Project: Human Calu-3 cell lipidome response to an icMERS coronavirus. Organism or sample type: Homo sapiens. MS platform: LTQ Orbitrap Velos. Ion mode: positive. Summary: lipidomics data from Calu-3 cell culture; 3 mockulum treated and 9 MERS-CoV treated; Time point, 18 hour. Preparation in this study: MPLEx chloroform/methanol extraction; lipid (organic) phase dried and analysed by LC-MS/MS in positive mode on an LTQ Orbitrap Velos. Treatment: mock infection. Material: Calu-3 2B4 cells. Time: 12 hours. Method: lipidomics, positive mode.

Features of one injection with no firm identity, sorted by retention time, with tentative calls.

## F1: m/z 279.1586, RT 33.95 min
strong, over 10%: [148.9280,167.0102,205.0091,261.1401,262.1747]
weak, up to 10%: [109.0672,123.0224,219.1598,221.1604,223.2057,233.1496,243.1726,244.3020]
The ion is C16H23O4+. This scan alone may not settle the call. Much of the strong signal is not assigned to this ion.

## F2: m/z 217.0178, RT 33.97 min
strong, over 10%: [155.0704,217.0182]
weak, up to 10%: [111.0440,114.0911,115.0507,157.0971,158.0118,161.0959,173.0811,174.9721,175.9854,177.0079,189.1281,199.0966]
Small ions: 111.0440 C6H7O2+. No formula scored well. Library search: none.

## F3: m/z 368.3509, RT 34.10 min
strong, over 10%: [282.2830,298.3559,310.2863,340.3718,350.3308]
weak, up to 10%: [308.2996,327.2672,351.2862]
Ion formula probably C23H46NO2+. Much of the strong signal is not assigned to this ion.

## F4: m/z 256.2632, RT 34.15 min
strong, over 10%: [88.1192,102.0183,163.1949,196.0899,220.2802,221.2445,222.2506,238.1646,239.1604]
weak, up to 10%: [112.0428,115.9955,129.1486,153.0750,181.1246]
Ion formula probably C16H34NO+. This scan alone may not settle the call. Much of the strong signal is not assigned to this ion.

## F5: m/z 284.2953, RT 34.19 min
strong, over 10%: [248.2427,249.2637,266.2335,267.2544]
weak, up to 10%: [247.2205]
Ion formula probably C18H38NO+. This scan alone may not settle the call.

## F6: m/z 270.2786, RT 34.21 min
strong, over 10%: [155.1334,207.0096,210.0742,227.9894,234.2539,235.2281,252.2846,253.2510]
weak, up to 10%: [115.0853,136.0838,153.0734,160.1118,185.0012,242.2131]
Ion formula probably C17H36NO+.

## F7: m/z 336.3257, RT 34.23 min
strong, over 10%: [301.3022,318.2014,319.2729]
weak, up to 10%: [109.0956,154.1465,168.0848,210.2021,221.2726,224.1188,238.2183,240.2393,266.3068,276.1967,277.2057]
Ion formula probably C22H42NO+. This scan alone may not settle the call.

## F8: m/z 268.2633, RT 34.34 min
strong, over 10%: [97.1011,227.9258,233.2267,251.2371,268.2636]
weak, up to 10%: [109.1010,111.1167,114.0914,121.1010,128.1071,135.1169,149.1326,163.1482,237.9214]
Likely the lipid FA 17:1 amide (C17H33NO, [M+H]+). Estimated probability 0.80.
Assigned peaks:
  268.2636: C17H34NO+ (precursor)
  251.2371: C17H31O+
  233.2267: C17H29+
  135.1169: C10H15+
  128.1071: C7H14NO+
  121.1010: C9H13+
  114.0914: C6H12NO+
  111.1167: C8H15+
  109.1010: C8H13+
  97.1011: C7H13+

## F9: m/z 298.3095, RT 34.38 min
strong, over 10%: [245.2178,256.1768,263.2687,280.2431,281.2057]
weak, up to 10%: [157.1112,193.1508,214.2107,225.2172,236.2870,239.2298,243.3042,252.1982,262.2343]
Ion formula probably C19H40NO+. Much of the strong signal is not assigned to this ion.

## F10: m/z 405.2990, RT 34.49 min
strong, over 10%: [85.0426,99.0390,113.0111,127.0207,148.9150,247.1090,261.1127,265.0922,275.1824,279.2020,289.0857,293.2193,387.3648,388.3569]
Ion formula probably C25H41O4+. This scan alone may not settle the call. Much of the strong signal is not assigned to this ion.

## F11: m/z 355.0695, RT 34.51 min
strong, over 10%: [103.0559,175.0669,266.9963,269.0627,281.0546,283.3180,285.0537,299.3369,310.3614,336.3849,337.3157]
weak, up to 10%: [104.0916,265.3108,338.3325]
Likely siloxane background ion. This scan alone may not settle the call. Estimated probability 0.93.

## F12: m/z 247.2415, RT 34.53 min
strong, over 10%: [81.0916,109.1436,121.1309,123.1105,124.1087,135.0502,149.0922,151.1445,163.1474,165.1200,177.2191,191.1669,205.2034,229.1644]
The ion is C18H31+. This scan alone may not settle the call. Much of the strong signal is not assigned to this ion.

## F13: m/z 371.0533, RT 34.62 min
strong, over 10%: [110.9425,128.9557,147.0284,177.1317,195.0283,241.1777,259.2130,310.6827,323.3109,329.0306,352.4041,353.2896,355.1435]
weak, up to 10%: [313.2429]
Likely metal adduct ion. This scan alone may not settle the call. Estimated probability 0.76.

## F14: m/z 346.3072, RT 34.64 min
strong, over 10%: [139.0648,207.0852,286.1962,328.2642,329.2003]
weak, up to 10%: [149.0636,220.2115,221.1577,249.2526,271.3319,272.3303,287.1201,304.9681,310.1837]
The ion is C21H41NNaO+. Another ion of the same compound would help confirm this.

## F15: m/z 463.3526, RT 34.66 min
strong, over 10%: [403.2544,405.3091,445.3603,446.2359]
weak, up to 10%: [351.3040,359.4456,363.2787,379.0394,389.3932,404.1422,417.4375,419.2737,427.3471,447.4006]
Ion formula probably C27H47N2O4+. This scan alone may not settle the call.

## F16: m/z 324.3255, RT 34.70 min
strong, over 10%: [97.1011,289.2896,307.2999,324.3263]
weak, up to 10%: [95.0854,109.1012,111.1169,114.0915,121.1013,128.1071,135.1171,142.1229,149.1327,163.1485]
Ion C21H42NO+, likely [M+H]+ of C21H41NO; structure open. Estimated probability 0.94.
Assigned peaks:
  324.3263: C21H42NO+ (precursor)
  307.2999: C21H39O+
  289.2896: C21H37+
  163.1485: C12H19+
  149.1327: C11H17+
  142.1229: C8H16NO+
  135.1171: C10H15+
  128.1071: C7H14NO+
  121.1013: C9H13+
  114.0915: C6H12NO+
  111.1169: C8H15+
  109.1012: C8H13+
  97.1011: C7H13+
  95.0854: C7H11+

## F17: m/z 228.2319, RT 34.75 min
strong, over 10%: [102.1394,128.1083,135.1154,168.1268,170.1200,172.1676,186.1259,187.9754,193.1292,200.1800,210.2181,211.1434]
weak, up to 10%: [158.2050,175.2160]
The ion is C14H30NO+. This scan alone may not settle the call. Much of the strong signal is not assigned to this ion.

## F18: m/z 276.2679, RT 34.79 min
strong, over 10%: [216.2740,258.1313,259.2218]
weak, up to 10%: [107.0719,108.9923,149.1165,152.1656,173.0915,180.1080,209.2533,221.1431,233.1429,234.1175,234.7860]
Ion formula probably C19H34N+. This scan alone may not settle the call. Much of the strong signal is not assigned to this ion.

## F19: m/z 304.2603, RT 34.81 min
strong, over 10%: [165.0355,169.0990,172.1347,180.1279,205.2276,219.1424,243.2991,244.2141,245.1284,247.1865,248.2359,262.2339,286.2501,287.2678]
Ion formula probably C18H35NNaO+. Another ion of the same compound would help confirm this. Much of the strong signal is not assigned to this ion.

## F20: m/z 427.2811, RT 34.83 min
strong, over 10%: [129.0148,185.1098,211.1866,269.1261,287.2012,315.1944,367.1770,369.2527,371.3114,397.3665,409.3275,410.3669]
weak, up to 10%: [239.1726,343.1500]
Ion formula probably C25H40NaO4+. Another ion of the same compound would help confirm this.

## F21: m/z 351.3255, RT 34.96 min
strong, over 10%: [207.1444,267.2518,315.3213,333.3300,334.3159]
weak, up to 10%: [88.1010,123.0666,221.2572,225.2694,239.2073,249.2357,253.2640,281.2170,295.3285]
The ion is C23H43O2+. This scan alone may not settle the call. Much of the strong signal is not assigned to this ion.

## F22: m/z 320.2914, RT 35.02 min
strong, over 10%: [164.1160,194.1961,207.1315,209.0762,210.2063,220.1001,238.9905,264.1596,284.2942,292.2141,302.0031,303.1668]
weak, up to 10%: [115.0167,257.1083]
Ion formula probably C19H39NNaO+. Another ion of the same compound would help confirm this. Much of the strong signal is not assigned to this ion.

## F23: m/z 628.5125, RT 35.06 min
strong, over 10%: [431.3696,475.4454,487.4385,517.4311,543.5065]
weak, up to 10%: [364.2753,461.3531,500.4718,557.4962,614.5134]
Likely inorganic or metal-containing ion. This scan alone may not settle the call. Estimated probability 0.78.

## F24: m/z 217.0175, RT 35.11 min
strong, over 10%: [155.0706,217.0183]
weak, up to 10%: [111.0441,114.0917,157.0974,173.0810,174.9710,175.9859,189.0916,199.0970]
Small ions: 111.0441 C6H7O2+. No formula scored well. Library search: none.

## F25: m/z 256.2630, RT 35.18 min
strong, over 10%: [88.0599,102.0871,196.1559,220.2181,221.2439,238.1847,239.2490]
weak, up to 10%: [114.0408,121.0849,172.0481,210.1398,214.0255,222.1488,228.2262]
Ion formula probably C16H34NO+. This scan alone may not settle the call. Much of the strong signal is not assigned to this ion.

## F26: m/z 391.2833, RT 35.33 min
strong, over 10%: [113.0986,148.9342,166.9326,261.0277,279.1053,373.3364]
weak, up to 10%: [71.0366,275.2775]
Ion formula probably C24H39O4+. Much of the strong signal is not assigned to this ion.

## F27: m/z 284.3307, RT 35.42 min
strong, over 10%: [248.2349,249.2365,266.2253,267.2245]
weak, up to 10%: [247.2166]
Ion formula probably C19H42N+. Much of the strong signal is not assigned to this ion.

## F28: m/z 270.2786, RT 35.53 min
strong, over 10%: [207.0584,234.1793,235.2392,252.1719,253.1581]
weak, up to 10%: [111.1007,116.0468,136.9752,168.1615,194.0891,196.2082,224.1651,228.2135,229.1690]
Ion formula probably C17H36NO+. This scan alone may not settle the call. Much of the strong signal is not assigned to this ion.

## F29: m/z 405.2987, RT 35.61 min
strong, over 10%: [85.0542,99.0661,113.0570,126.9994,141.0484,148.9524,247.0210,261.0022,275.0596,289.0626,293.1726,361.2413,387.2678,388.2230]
Small ions: 99.0661 C3H7N4+. No formula scored well. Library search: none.
